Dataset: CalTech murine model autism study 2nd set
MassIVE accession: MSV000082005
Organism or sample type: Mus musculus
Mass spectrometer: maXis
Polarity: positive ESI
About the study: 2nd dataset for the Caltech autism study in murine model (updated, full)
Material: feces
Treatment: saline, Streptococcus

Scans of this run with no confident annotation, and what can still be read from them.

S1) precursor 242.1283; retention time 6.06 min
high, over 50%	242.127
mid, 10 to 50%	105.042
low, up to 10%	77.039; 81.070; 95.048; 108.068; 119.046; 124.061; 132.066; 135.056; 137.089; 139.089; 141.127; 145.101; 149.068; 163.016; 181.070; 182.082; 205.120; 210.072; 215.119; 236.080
Small ions: 145.101 C11H13+, 81.070 C6H9+.

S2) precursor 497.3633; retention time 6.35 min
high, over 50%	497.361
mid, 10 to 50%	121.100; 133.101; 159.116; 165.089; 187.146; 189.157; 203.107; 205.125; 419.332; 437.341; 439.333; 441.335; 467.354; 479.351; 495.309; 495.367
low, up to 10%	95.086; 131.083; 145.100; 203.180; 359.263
Mass differences fit H2O to 479.351, C2H4O2 to 437.341. Small ions: 159.116 C12H15+, 145.100 C11H13+, 133.101 C10H13+, 121.100 C9H13+.

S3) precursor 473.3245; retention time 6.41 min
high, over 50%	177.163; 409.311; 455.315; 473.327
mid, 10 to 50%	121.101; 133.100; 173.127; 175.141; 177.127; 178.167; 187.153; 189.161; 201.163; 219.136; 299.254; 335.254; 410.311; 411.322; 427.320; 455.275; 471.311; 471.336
Mass differences fit CH2O2 to 427.320. Small ions: 133.100 C10H13+, 121.101 C9H13+.

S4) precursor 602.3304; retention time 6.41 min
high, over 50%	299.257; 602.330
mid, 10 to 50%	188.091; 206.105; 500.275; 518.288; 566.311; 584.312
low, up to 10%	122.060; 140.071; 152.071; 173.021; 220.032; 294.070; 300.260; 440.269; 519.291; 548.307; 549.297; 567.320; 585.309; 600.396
Ranked ion formulas (unconfirmed): C28H53NNaO9S+ 0.11. Mass differences fit 2 H2O to 566.311. Small ions: 152.071 C8H10NO2+, 140.071 C7H10NO2+, 122.060 C7H8NO+.

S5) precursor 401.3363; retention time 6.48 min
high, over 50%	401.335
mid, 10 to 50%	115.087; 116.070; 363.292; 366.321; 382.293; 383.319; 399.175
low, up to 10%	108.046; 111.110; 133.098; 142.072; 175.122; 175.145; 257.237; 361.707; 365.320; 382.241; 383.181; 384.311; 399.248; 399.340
Ion formula probably C22H45N2O4+.

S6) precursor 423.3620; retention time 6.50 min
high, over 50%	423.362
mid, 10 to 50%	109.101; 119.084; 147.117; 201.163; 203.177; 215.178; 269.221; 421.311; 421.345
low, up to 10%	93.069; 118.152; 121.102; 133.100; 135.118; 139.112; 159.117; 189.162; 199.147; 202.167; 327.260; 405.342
Ion formula probably C30H47O+.

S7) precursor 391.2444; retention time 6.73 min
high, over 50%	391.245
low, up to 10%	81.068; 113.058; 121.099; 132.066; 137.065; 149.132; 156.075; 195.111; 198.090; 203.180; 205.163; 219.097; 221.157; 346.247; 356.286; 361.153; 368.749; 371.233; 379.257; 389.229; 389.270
Small ions: 149.132 C11H17+, 132.066 C5H10NO3+.

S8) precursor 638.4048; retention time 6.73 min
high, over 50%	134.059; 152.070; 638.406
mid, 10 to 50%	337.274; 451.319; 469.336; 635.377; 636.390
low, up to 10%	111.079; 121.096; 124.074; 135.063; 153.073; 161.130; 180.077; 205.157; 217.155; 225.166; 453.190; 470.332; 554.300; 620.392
C38H56NO7+; most likely C38H55NO7 as [M+H]+. No structure assigned. Class: Prenol lipids. (p = 0.71).
Peak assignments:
- 111.079 C7H11O+
- 124.074 C7H10NO+
- 134.059 C8H8NO+
- 152.070 C8H10NO2+
- 337.274 C21H37O3+
- 451.319 C30H43O3+
- 453.190 C26H29O7+
- 469.336 C26H47NO6+•
- 620.392 C38H54NO6+ loss of H2O
- 638.406 C38H56NO7+ (precursor)
Structure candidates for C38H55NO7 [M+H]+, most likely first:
- 14% CNc1ccccc1C(=O)OC1CC2(C)C(O)CC3(C)C(C(=O)CC4C5(C)CCC(O)C(C)(CO)C5CCC43C)C2CC1(C)C=O
- 3% CNc1ccccc1C(=O)OC1CC2(C)C(O)CC3(C)C4(C)CCC5C(C)(CO)C(O)CCC5(C)C4CC4OC43C2CC1(C)C=O
- 83% not listed
